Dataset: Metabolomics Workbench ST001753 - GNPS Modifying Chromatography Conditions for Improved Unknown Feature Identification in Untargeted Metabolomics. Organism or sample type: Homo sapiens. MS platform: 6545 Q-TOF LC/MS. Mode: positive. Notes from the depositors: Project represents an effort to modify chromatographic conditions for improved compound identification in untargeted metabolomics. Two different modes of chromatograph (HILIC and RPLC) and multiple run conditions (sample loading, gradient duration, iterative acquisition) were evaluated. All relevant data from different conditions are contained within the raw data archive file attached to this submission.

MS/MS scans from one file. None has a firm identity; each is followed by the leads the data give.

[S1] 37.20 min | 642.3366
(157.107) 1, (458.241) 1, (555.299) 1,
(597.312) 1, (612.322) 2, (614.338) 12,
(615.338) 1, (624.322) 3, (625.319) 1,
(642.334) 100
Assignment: Neutral losses: H2O to 624.322. No confident formula. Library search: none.

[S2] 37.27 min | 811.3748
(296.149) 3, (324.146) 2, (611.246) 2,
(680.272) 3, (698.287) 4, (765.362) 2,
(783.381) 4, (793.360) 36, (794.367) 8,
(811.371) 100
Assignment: Neutral losses: H2O to 793.360, CO to 783.381. No confident formula. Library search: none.

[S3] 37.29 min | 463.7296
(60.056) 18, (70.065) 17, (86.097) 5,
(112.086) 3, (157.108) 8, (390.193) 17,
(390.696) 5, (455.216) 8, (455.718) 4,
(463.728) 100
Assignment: Low-mass fragments fit 112.086 C5H10N3+, 86.097 C5H12N+, 70.065 C4H8N+. No confident formula. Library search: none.

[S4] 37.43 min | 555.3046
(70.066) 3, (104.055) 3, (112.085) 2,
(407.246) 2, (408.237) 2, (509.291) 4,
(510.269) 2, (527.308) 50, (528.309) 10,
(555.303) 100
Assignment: Neutral losses: CO to 527.308. C27H39N8O5+; most likely C27H38N8O5 as [M+H]+. No structure assigned. Class: Carboxylic acids and derivatives. Confidence 0.88.
Candidates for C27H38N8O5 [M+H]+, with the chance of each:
- N=C(N)NCCCC1NC(=O)C(Cc2ccccc2)NC(=O)CNC(=O)C2CCCN2C(=O)C2CCCN2C1=O (in silico) (0.07)
- N=C(N)NCCCC1NC(=O)C2CCCN2C(=O)C(Cc2ccccc2)NC(=O)CNC(=O)C2CCCN2C1=O (in silico) (0.05)
- N=C(N)NCCCC1NC(=O)C2CCCN2C(=O)CNC(=O)C2CCCN2C(=O)C(Cc2ccccc2)NC1=O (in silico) (0.03)
- not listed (0.85)

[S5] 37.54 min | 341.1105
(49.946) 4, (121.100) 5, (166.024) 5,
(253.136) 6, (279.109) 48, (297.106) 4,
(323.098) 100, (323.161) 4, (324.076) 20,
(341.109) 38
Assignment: Neutral losses: H2O to 323.098. Formula candidates: C13H17N4O7+ (score 0.10, explains 54%); C16H16F3N2O3+ (score 0.10, explains 50%). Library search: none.

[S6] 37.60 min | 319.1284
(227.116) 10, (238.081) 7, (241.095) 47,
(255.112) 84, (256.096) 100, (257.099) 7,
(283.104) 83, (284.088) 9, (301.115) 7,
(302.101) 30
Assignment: Neutral losses: NH3 to 302.101, CH2O2 + H2O to 255.112. Ion formula probably C16H19N2O5+. Another ion of the same compound would help confirm this. Confidence 0.60.

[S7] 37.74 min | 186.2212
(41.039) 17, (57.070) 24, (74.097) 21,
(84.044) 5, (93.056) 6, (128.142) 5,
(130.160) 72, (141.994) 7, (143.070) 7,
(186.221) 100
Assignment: Neutral losses: C4H8 to 130.160. Ion formula probably C12H28N+. The call may need more than this one scan. Confidence 0.84.

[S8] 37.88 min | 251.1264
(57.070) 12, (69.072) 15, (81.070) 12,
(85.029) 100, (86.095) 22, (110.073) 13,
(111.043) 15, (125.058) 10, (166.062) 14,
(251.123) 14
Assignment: Low-mass fragments fit 85.029 C4H5O2+, 81.070 C6H9+, 57.070 C4H9+. No confident formula. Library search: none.

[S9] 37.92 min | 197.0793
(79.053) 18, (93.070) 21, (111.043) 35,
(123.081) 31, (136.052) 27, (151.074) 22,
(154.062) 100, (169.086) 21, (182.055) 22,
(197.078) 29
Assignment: Neutral losses: CH2O2 to 151.074. Low-mass fragments fit 169.086 C9H13O3+, 93.070 C7H9+, 79.053 C6H7+. No confident formula. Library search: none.

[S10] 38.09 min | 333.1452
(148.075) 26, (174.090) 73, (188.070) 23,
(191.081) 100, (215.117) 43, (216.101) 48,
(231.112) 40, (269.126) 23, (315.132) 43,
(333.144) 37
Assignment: Main product ions: 216.101 C13H14NO2+, 191.081 C10H11N2O2+, 174.090 C11H12NO+. C17H21N2O5+; most likely C17H20N2O5 as [M+H]+. No structure assigned. Confidence 0.86.

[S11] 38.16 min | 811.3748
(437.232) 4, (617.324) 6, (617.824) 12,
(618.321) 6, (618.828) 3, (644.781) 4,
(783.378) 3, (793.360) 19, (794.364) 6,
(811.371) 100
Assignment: Neutral losses: H2O to 793.360, CO to 783.378. No confident formula. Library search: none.

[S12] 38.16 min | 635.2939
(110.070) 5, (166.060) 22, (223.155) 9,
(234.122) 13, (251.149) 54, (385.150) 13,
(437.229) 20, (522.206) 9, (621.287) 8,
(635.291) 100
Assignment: Fragments: 522.206 C25H28N7O6+, 223.155 C11H19N4O+, 166.060 C7H8N3O2+. Ion formula probably C31H39N8O7+. Confidence 0.67.

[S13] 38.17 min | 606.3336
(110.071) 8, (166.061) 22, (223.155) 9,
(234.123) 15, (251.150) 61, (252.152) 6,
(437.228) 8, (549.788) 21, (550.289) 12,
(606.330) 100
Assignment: Low-mass fragments fit 110.071 C5H8N3+. No confident formula. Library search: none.

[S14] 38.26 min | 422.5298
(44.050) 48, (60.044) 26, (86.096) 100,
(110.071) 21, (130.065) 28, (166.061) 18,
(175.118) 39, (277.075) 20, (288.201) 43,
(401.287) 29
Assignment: Low-mass fragments fit 130.065 C9H8N+, 86.096 C5H12N+, 60.044 C2H6NO+, 44.050 C2H6N+. No confident formula. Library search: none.

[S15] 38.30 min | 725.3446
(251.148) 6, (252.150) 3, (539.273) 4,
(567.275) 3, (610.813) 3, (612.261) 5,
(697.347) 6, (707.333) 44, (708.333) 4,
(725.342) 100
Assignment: Neutral losses: H2O to 707.333, CO to 697.347. Formula candidates: C30H53N4O16+ (score 0.09, explains 80%). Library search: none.

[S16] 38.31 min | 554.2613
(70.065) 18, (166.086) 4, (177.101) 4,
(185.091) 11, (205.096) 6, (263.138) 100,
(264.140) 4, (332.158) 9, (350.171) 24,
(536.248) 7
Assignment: Main product ions: 350.171 C17H24N3O5+, 263.138 C14H19N2O3+. Likely NCC(=O)NC(Cc1ccccc1)C(=O)NC(CO)C(=O)N1CCCC1C(=O)NC(Cc1ccccc1)C(=O)O or a close isomer (C28H35N5O7, [M+H]+). Class: Polypeptides. Confidence 0.77.
Candidates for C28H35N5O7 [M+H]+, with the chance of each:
- NCC(=O)NC(Cc1ccccc1)C(=O)NC(CO)C(=O)N1CCCC1C(=O)NC(Cc1ccccc1)C(=O)O (0.77)
- not listed (0.23)

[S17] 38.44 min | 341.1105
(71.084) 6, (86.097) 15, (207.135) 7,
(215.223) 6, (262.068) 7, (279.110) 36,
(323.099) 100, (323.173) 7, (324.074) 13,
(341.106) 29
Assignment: Neutral losses: H2O to 323.099. Formula candidates: C16H18N2NaO5+ (score 0.48, explains 49%). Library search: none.

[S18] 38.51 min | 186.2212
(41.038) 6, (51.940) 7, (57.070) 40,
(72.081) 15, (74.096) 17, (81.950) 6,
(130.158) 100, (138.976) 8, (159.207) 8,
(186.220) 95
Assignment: Neutral losses: C4H8 to 130.158. Ion formula probably C12H28N+. The call may need more than this one scan. Confidence 0.55.

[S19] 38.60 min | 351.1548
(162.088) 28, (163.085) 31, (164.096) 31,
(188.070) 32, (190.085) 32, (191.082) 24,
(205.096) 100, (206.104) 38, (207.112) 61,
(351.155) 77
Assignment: Neutral losses: C6H10O4 to 205.096. No confident formula. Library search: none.

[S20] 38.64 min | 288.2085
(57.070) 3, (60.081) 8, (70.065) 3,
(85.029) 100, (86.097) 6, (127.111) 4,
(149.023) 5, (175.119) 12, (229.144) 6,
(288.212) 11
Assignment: Low-mass fragments fit 86.097 C5H12N+, 85.029 C4H5O2+, 60.081 C3H10N+. Formula candidates: C15H31NO2P+ (score 0.66, explains 62%). The first would be C15H30NO2P as [M+H]+. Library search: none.

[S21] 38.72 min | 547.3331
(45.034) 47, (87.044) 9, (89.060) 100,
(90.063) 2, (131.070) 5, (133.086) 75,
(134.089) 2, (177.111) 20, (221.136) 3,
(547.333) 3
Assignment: Main product ions: 133.086 C6H13O3+, 89.060 C4H9O2+, 45.034 C2H5O+. [M+H]+ of C24H50O13, probably dodecaethylene glycol, OCCOCCOCCOCCOCCOCCOCCOCCOCCOCCOCCOCCO. Class: Organooxygen compounds. Confidence 0.82.
Candidates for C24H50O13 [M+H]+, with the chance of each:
- dodecaethylene glycol, OCCOCCOCCOCCOCCOCCOCCOCCOCCOCCOCCOCCO (0.82)
- not listed (0.18)

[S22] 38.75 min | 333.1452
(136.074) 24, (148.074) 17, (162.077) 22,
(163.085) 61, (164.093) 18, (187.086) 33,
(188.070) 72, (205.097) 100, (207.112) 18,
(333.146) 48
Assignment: Probably not a sample metabolite as such: calcium adduct ion, CaC11H25N4O5+. Confidence 0.60.

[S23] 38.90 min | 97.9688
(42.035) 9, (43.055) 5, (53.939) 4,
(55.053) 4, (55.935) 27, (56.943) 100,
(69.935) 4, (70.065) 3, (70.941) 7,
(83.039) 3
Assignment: Reads as inorganic or metal-containing ion. Confidence 0.80.

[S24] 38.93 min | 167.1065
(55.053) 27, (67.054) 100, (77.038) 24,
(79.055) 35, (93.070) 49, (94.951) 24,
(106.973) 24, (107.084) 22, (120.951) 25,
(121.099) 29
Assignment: Ion formula probably C10H15O2+. The call may need more than this one scan. Confidence 0.77.

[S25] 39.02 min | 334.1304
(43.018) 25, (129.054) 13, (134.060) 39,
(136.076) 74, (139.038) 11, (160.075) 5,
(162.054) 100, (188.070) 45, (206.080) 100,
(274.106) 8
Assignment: Ion formula probably C17H20NO6+. Another ion of the same compound would help confirm this. Confidence 0.68.

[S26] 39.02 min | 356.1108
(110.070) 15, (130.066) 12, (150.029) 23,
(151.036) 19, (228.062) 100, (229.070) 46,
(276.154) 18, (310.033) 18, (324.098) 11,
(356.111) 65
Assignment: Assigned ions: 229.070 C10H13O6+, 228.062 C11H11NNaO3+. Ion formula probably C17H19NNaO6+. Confidence 0.77.

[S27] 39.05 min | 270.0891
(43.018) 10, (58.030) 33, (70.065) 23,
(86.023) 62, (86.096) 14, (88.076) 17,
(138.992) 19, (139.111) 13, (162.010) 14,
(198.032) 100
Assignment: Low-mass fragments fit 88.076 C4H10NO+, 86.096 C5H12N+, 86.023 C3H4NO2+, 70.065 C4H8N+, 43.018 C2H3O+. No confident formula. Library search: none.

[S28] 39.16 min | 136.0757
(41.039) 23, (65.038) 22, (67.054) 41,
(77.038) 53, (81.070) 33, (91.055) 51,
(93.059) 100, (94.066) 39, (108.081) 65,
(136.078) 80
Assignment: Neutral losses: CO to 108.081, C2H2O to 94.066, CH3NO to 91.055. Low-mass fragments fit 108.081 C7H10N+, 94.066 C6H8N+, 81.070 C6H9+, 77.038 C6H5+, 67.054 C5H7+, 65.038 C5H5+, 41.039 C3H5+. No confident formula. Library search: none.

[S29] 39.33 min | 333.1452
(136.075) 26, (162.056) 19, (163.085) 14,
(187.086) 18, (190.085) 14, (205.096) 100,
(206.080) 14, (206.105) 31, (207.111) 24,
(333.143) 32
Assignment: Probably not a sample metabolite as such: calcium adduct ion, CaC11H25N4O5+. Confidence 0.60.

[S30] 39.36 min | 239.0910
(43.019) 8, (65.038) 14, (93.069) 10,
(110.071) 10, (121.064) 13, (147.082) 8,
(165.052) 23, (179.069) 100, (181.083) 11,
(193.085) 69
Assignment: Neutral losses: CH2O2 to 193.085, C2H4O2 to 179.069. Ion formula probably C12H15O5+. The call may need more than this one scan.

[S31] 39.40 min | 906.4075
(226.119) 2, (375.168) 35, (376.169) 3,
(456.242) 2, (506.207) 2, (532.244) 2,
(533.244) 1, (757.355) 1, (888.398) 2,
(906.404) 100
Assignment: [M+H]+ of C37H63N9O13S2; a weak lead is CSCCC(NC(=O)C(CCC(N)=O)NC(=O)C1CCCN1C(=O)C(CCSC)NC(=O)C(CC(=O)O)NC(=O)C(NC(=O)C(CC(C)C)NC(=O)C(C)N)C(C)O)C(=O)O or something close to it. Class: Polypeptides. Confidence 0.51.
Candidates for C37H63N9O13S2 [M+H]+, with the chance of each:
- CSCCC(NC(=O)C(CCC(N)=O)NC(=O)C1CCCN1C(=O)C(CCSC)NC(=O)C(CC(=O)O)NC(=O)C(NC(=O)C(CC(C)C)NC(=O)C(C)N)C(C)O)C(=O)O (0.38)
- not listed (0.62)

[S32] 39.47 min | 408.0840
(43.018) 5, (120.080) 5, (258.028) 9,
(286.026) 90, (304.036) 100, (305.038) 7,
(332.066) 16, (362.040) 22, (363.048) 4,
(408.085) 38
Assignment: Neutral losses: C2H6O to 362.040. Fragments: 362.040 C17H13ClNO6+, 304.036 C15H11ClNO4+, 286.026 C15H9ClNO3+. [M+H]+ of C19H18ClNO7; best candidate, uncertain: CCOC(=O)c1c(COCC(=O)O)nc(C)c(C(=O)O)c1-c1ccccc1Cl. Class: Benzene and substituted derivatives. Confidence 0.69.
Candidates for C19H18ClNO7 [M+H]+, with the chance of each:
- CCOC(=O)c1c(COCC(=O)O)nc(C)c(C(=O)O)c1-c1ccccc1Cl (0.69)
- CCOC(=O)c1c(C)nc(CO)c(C(=O)OCC(=O)O)c1-c1ccccc1Cl (in silico) (0.03)
- not listed (0.28)

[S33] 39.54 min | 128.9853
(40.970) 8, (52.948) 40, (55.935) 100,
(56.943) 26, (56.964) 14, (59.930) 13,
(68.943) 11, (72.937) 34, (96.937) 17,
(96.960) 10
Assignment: Reads as inorganic or metal-containing ion. Confidence 0.80.

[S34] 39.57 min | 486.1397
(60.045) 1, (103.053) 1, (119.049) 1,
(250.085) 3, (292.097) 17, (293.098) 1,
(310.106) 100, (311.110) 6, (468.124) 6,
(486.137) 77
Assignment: Neutral losses: C6H8O6 to 310.106. Fragment formulas: 310.106 C18H16NO4+, 292.097 C18H14NO3+. [M+H]+ of C24H23NO10; a weak lead is O=C(CCc1nc(-c2ccc(O)cc2)c(-c2ccccc2)o1)OC1OC(C(=O)O)C(O)C(O)C1O or something close to it. Confidence 0.52.
Candidates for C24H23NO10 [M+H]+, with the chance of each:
- O=C(CCc1nc(-c2ccc(O)cc2)c(-c2ccccc2)o1)OC1OC(C(=O)O)C(O)C(O)C1O (0.36)
- O=C(O)CCc1nc(-c2ccc(OC3OC(C(=O)O)C(O)C(O)C3O)cc2)c(-c2ccccc2)o1 (0.14)
- not listed (0.50)
